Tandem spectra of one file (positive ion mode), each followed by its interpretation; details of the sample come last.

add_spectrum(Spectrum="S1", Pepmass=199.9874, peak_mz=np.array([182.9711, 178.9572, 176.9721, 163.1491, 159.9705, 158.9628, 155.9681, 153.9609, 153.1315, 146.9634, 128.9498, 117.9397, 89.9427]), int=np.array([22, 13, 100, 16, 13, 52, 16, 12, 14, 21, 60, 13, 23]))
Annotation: Reads as inorganic or metal-containing ion. Confidence 0.80. RT = 4.1 min

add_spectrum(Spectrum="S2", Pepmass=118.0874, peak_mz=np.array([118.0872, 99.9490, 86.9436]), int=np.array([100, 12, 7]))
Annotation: Ion formula probably C5H12NO2+. This scan alone may not settle the call. RT = 3.7 min

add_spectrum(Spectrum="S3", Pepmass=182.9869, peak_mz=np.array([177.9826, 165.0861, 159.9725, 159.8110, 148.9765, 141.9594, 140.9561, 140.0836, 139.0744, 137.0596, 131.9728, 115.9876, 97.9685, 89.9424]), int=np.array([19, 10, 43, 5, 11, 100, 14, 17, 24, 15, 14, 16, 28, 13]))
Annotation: Ion formula probably C9H4NaOS+. This scan alone may not settle the call. Much of the strong signal is not assigned to this ion. RT = 1.9 min

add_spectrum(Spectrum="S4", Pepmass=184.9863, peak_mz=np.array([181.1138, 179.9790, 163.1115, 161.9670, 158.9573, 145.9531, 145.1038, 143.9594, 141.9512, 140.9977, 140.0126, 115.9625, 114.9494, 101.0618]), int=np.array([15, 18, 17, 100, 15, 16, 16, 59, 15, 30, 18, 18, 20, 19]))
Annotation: Reads as inorganic or metal-containing ion. This scan alone may not settle the call. Confidence 0.77. RT = 4.0 min

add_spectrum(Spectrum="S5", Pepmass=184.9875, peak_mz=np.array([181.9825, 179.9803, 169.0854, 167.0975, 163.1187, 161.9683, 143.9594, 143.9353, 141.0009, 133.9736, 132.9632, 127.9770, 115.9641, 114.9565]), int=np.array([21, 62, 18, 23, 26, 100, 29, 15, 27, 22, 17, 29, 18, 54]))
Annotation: Reads as inorganic or metal-containing ion. This scan alone may not settle the call. Confidence 0.78. RT = 4.0 min

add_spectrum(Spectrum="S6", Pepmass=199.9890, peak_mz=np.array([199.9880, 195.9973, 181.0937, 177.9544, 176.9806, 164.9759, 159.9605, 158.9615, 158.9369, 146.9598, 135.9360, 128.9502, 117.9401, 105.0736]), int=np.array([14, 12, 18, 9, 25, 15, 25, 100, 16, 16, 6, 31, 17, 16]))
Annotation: Reads as inorganic or metal-containing ion. This scan alone may not settle the call. Confidence 0.78. RT = 3.8 min

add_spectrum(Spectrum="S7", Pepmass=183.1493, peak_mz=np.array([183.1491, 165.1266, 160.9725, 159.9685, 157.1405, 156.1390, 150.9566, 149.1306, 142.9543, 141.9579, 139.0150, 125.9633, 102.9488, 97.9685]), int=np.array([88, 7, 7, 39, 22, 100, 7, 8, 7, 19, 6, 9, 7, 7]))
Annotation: Likely formula C10H18N2O ([M+H]+, ion C10H19N2O+). This scan alone may not settle the call. Confidence 0.91. RT = 3.1 min.
Assigned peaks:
- 156.1390 C9H18NO+
- 183.1491 precursor

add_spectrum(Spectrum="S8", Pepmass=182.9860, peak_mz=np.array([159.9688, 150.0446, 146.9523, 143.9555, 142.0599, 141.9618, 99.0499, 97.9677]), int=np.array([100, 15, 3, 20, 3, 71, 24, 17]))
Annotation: Likely iron adduct ion: FeC5H7N2O2+. Confidence 0.70. RT = 2.0 min

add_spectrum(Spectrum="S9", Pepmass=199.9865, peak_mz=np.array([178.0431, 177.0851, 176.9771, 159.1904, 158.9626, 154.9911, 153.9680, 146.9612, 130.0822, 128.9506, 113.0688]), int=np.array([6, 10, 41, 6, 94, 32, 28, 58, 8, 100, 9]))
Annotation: Reads as inorganic or metal-containing ion. Confidence 0.80. RT = 3.7 min

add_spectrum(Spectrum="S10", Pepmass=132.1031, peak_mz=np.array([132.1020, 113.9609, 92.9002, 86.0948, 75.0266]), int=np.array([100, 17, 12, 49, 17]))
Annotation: Composition C6H14NO2+; not identified further. RT = 3.1 min

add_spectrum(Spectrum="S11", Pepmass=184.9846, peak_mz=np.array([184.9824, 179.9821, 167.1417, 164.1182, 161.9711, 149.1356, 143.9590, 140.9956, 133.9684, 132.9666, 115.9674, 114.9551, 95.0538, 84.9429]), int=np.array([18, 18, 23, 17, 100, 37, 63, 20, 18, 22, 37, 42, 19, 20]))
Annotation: Reads as inorganic or metal-containing ion. This scan alone may not settle the call. Confidence 0.75. RT = 4.0 min

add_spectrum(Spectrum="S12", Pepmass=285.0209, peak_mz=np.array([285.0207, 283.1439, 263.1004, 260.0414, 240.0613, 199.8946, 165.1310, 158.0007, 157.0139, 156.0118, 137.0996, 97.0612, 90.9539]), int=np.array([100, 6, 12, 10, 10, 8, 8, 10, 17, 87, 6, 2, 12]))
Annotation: [M+H]+ of C10H9ClN4O2S; a weak lead is Sulfachloropyridazine, Nc1ccc(S(=O)(=O)Nc2ccc(Cl)nn2)cc1 or something close to it. Confidence 0.67. RT = 2.6 min.
Assigned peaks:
- 156.0118 C6H6NO2S+
- 285.0207 precursor
Candidates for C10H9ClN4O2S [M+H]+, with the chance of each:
- 0.30 Sulfaclozine, Nc1ccc(S(=O)(=O)Nc2cncc(Cl)n2)cc1
- 0.20 Sulfachloropyridazine, Nc1ccc(S(=O)(=O)Nc2ccc(Cl)nn2)cc1
- 0.50 something else

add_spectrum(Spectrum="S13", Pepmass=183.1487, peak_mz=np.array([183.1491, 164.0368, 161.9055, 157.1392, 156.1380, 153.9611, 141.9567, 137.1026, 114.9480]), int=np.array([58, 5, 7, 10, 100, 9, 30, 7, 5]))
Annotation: Likely formula C10H18N2O ([M+H]+, ion C10H19N2O+). This scan alone may not settle the call. Confidence 0.85. RT = 3.1 min.
Assigned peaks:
- 156.1380 C9H18NO+
- 183.1491 precursor

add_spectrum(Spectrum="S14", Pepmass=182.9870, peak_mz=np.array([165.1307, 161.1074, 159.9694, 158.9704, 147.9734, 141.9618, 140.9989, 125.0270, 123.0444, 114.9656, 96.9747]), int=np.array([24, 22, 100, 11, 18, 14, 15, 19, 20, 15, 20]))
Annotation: Ion formula probably C9H4NaOS+. This scan alone may not settle the call. Much of the strong signal is not assigned to this ion. RT = 2.1 min

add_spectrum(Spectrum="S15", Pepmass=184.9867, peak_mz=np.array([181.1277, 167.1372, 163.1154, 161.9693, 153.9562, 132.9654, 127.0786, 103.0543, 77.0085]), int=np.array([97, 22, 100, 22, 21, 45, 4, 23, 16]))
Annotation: Reads as inorganic or metal-containing ion. This scan alone may not settle the call. Confidence 0.77. RT = 3.8 min

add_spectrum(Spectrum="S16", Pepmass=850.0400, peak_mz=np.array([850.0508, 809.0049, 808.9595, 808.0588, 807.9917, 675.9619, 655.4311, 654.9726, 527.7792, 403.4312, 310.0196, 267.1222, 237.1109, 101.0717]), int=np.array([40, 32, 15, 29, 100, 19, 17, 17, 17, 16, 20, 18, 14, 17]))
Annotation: Neutral losses: C3H6 to 807.9917. RT = 3.4 min

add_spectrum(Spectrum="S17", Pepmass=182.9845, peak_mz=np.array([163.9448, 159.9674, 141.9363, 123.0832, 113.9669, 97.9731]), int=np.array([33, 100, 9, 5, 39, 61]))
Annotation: Reads as inorganic or metal-containing ion. Confidence 0.80. RT = 2.2 min

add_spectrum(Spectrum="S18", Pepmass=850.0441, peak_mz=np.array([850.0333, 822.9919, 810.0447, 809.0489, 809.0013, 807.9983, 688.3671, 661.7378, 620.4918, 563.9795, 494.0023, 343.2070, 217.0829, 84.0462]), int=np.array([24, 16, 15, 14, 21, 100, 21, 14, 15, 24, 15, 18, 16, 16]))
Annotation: Neutral losses: C3H6 to 807.9983. RT = 3.2 min

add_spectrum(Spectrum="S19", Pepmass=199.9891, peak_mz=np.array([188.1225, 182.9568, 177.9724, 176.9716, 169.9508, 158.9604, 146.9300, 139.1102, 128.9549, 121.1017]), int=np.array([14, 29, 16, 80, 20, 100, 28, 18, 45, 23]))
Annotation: Reads as inorganic or metal-containing ion. Confidence 0.80. RT = 3.9 min

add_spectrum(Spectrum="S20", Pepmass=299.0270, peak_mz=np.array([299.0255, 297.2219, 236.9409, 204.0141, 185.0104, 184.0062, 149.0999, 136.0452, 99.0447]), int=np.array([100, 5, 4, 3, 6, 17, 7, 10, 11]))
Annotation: Ion formula probably C10H11N4O3S2+. This scan alone may not settle the call. RT = 2.6 min

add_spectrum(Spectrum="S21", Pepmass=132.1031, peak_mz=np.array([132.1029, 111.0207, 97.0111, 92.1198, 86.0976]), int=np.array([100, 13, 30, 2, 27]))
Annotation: Likely formula C6H13NO2 ([M+H]+, ion C6H14NO2+). RT = 3.7 min

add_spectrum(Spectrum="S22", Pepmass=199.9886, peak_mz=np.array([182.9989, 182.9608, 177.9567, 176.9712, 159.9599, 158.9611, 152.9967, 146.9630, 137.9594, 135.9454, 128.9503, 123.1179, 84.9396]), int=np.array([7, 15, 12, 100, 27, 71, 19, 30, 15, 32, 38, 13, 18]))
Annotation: Reads as inorganic or metal-containing ion. Confidence 0.80. RT = 3.8 min

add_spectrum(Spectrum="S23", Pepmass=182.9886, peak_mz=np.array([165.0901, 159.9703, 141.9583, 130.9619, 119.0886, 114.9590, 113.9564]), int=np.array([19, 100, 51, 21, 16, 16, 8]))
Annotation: Reads as inorganic or metal-containing ion. Confidence 0.80. RT = 2.8 min

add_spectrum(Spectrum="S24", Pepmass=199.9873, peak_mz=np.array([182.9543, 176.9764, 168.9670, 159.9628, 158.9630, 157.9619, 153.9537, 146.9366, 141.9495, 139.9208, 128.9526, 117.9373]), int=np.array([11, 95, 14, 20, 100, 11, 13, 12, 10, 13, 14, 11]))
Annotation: Reads as inorganic or metal-containing ion. Confidence 0.80. RT = 3.8 min

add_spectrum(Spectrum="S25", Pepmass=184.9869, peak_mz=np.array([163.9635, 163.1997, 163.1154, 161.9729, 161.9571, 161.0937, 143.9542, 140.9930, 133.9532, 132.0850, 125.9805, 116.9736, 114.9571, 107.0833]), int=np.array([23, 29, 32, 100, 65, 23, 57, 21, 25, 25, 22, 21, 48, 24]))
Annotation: Reads as inorganic or metal-containing ion. This scan alone may not settle the call. Confidence 0.78. RT = 4.0 min

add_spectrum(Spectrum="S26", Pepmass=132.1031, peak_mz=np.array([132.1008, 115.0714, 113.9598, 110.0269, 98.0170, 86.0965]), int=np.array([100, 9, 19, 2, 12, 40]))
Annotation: Neutral losses: CH2O2 to 86.0965. RT = 3.1 min

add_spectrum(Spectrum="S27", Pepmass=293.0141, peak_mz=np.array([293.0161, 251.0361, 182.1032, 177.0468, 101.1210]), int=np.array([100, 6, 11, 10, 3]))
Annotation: Composition C9H10N4NaO2S2+; not identified further. This ion alone may not settle the call. RT = 2.4 min

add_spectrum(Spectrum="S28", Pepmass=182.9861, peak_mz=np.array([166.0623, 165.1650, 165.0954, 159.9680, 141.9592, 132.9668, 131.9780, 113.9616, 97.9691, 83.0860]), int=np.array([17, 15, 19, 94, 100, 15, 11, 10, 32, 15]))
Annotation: Reads as inorganic or metal-containing ion. Confidence 0.80. RT = 2.1 min

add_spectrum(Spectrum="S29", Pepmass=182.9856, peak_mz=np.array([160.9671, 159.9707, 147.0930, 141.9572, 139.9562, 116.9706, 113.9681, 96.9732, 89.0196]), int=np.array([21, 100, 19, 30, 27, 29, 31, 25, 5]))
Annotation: Reads as inorganic or metal-containing ion. This scan alone may not settle the call. Confidence 0.78. RT = 2.4 min

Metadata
Organism: Homo sapiens
Mass spectrometer: maXis
Study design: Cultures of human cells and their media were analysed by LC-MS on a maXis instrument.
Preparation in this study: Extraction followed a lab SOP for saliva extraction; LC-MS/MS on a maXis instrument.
Material: cell culture
Method: maXis
Dataset: Human cell cultures
Keywords: cell cultures, media
